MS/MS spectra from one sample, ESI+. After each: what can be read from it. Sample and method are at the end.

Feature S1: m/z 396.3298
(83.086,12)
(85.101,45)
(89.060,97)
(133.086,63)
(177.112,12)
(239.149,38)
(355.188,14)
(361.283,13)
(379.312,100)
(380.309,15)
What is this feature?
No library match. No formula scored well. By mass alone: 89.060 C4H9O2+, 85.101 C6H13+, 83.086 C6H11+. Commonly read as 89.060 (polyethylene glycol unit), though other structures fit. It comes off at 609 s.

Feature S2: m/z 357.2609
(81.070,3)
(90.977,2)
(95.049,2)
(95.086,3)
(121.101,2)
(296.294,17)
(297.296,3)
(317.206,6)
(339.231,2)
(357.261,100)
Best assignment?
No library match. No formula scored well. By mass alone: 121.101 C9H13+, 95.086 C7H11+, 95.049 C6H7O+, 81.070 C6H9+. It comes off at 609 s.

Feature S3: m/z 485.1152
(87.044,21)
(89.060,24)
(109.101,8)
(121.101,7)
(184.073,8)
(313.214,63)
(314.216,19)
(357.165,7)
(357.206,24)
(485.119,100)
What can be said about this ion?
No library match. No formula scored well. By mass alone: 121.101 C9H13+, 109.101 C8H13+, 89.060 C4H9O2+, 87.044 C4H7O2+. Commonly read as 89.060 (polyethylene glycol unit), though other structures fit. It comes off at 610 s.

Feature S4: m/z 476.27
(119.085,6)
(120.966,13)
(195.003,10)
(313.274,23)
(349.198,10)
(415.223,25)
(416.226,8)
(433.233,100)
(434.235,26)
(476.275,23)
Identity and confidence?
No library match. No formula scored well. By mass alone: 119.085 C9H11+. It comes off at 612 s.

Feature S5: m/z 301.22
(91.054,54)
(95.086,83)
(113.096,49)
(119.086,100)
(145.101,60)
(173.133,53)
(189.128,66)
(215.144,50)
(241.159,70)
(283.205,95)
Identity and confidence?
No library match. No formula scored well. By mass alone: 95.086 C7H11+, 91.054 C7H7+. Commonly read as 91.054 (benzyl or tropylium), though other structures fit. It comes off at 612 s.

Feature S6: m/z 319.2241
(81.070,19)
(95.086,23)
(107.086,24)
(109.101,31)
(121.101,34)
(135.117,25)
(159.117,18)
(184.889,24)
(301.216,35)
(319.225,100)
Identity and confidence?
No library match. No formula scored well. By mass alone: 135.117 C10H15+, 121.101 C9H13+, 109.101 C8H13+, 107.086 C8H11+, 95.086 C7H11+, 81.070 C6H9+. It comes off at 613 s.

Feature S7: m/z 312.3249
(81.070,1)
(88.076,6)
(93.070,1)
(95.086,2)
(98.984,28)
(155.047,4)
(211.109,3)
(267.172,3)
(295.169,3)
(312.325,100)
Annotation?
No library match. No formula scored well. By mass alone: 95.086 C7H11+, 88.076 C4H10NO+. It comes off at 613 s.

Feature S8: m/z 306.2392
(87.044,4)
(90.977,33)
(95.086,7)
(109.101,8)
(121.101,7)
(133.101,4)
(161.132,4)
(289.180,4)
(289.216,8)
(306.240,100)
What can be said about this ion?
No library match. No formula scored well. By mass alone: 109.101 C8H13+, 95.086 C7H11+, 87.044 C4H7O2+. It comes off at 617 s.

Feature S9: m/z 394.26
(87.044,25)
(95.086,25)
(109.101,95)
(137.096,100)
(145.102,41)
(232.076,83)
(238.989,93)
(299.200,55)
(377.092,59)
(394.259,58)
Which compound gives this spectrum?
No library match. No formula scored well. By mass alone: 145.102 C11H13+, 137.096 C9H13O+, 109.101 C8H13+, 95.086 C7H11+, 87.044 C4H7O2+. It comes off at 617 s.

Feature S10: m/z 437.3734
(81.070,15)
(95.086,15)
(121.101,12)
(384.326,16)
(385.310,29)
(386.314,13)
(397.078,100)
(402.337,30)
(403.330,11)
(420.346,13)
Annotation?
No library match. No formula scored well. By mass alone: 121.101 C9H13+, 95.086 C7H11+, 81.070 C6H9+. It comes off at 618 s.

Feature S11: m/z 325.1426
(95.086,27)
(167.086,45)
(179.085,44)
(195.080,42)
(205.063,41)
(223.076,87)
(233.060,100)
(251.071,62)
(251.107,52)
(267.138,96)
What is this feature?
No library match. No formula scored well. By mass alone: 95.086 C7H11+. It comes off at 618 s.

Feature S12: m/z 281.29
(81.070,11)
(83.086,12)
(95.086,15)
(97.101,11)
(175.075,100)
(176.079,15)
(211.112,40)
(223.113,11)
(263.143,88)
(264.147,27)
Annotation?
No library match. No formula scored well. By mass alone: 81.070 C6H9+. It comes off at 618 s.

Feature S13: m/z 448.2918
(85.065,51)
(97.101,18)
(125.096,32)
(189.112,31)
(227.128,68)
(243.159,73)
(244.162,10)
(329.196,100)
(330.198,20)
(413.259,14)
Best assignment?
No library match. No formula scored well. By mass alone: 97.101 C7H13+, 85.065 C5H9O+. It comes off at 619 s.

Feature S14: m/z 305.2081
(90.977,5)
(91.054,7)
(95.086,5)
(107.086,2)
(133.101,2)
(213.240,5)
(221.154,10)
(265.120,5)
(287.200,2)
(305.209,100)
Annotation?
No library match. No formula scored well. By mass alone: 107.086 C8H11+, 95.086 C7H11+, 91.054 C7H7+. Commonly read as 91.054 (benzyl or tropylium), though other structures fit. It comes off at 619 s.

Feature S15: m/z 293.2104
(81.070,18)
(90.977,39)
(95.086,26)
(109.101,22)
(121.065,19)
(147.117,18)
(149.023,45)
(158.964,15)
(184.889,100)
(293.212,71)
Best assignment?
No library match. No formula scored well. By mass alone: 147.117 C11H15+, 109.101 C8H13+, 95.086 C7H11+, 81.070 C6H9+. It comes off at 619 s.

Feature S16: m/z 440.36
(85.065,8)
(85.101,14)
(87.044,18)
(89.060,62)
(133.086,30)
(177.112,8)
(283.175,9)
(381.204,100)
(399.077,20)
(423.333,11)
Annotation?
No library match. No formula scored well. By mass alone: 89.060 C4H9O2+, 87.044 C4H7O2+, 85.101 C6H13+, 85.065 C5H9O+. Commonly read as 89.060 (polyethylene glycol unit), though other structures fit. It comes off at 619 s.

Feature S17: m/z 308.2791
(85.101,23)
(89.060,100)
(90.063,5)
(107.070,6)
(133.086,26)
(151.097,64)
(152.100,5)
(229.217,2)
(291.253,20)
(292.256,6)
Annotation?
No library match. No formula scored well. By mass alone: 107.070 C4H11O3+, 89.060 C4H9O2+, 85.101 C6H13+. Commonly read as 89.060 (polyethylene glycol unit), though other structures fit. It comes off at 621 s.

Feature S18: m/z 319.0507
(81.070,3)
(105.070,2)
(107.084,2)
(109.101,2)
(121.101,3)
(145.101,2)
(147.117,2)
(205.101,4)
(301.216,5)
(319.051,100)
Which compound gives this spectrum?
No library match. No formula scored well. By mass alone: 109.101 C8H13+, 105.070 C8H9+, 81.070 C6H9+. It comes off at 621 s.

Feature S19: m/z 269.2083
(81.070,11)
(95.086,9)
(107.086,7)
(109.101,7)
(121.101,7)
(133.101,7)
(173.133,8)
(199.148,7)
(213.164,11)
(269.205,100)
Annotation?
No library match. No formula scored well. It comes off at 621 s.

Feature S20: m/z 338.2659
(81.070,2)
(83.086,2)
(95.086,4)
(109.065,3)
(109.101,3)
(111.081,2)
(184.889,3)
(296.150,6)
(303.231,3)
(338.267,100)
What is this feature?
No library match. No formula scored well. By mass alone: 111.081 C7H11O+, 109.101 C8H13+, 109.065 C7H9O+, 95.086 C7H11+, 83.086 C6H11+, 81.070 C6H9+. It comes off at 622 s.

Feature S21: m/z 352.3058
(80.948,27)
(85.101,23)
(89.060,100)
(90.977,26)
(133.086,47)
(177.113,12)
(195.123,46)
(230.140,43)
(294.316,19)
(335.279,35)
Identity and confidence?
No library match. No formula scored well. By mass alone: 133.086 C6H13O3+, 89.060 C4H9O2+, 85.101 C6H13+. Commonly read as 133.086 (polyethylene glycol unit), 89.060 (polyethylene glycol unit), though other structures fit. It comes off at 622 s.

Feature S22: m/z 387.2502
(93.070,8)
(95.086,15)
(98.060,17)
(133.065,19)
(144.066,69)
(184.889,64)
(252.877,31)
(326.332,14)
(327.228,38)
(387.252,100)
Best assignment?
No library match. No formula scored well. By mass alone: 144.066 C6H10NO3+, 98.060 C5H8NO+, 95.086 C7H11+, 93.070 C7H9+. It comes off at 623 s.

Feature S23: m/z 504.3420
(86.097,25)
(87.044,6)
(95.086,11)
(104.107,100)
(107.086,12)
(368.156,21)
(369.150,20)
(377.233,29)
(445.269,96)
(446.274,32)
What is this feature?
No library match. No formula scored well. By mass alone: 107.086 C8H11+, 104.107 C5H14NO+, 95.086 C7H11+, 87.044 C4H7O2+, 86.097 C5H12N+. Commonly read as 104.107 (choline), 86.097 (leucine or isoleucine immonium), though other structures fit. It comes off at 623 s.

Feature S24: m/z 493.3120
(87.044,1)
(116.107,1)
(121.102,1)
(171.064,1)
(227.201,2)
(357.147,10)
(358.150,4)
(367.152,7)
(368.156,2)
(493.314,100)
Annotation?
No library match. No formula scored well. By mass alone: 121.102 C9H13+, 116.107 C6H14NO+, 87.044 C4H7O2+. It comes off at 624 s.

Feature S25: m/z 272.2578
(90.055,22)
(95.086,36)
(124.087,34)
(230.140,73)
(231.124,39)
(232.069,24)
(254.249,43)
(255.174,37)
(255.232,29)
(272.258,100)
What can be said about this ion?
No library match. No formula scored well. By mass alone: 90.055 C3H8NO2+. It comes off at 629 s.

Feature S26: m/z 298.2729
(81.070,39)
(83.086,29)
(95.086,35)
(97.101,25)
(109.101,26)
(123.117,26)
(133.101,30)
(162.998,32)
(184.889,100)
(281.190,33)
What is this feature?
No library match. No formula scored well. By mass alone: 123.117 C9H15+, 109.101 C8H13+, 97.101 C7H13+, 95.086 C7H11+, 83.086 C6H11+, 81.070 C6H9+. It comes off at 630 s.

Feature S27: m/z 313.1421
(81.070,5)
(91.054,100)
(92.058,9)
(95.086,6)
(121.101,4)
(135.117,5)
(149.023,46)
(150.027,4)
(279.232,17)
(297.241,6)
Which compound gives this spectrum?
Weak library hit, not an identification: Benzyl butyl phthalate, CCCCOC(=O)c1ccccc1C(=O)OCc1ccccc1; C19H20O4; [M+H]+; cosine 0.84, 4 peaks. No formula scored well. By mass alone: 95.086 C7H11+, 91.054 C7H7+, 81.070 C6H9+. Commonly read as 91.054 (benzyl or tropylium), though other structures fit. It comes off at 632 s.

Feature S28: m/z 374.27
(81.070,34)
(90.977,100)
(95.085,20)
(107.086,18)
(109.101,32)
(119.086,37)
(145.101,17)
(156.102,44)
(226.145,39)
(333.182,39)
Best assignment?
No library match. No formula scored well. By mass alone: 156.102 C8H14NO2+, 145.101 C11H13+, 119.086 C9H11+, 109.101 C8H13+, 107.086 C8H11+, 95.085 C7H11+, 81.070 C6H9+. It comes off at 632 s.

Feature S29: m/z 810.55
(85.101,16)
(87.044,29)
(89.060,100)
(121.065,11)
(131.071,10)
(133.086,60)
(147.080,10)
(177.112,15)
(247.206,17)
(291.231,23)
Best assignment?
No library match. No formula scored well. By mass alone: 131.071 C6H11O3+, 89.060 C4H9O2+, 87.044 C4H7O2+, 85.101 C6H13+. Commonly read as 89.060 (polyethylene glycol unit), though other structures fit. It comes off at 633 s.

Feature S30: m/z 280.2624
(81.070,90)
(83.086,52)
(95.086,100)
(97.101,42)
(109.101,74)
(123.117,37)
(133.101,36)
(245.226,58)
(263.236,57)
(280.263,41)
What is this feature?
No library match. No formula scored well. By mass alone: 123.117 C9H15+, 109.101 C8H13+, 97.101 C7H13+, 95.086 C7H11+, 83.086 C6H11+, 81.070 C6H9+. It comes off at 637 s.

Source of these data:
Source given for the study: environmental samples
MS platform: Q Exactive
Preparation in this study: Seawater extracted on PPL solid-phase cartridges, eluted with methanol; LC-MS/MS in positive mode on a Q Exactive.
Sample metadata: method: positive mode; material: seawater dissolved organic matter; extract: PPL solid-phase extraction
Data set: Marine DOM Hawaii K-Bay Survey
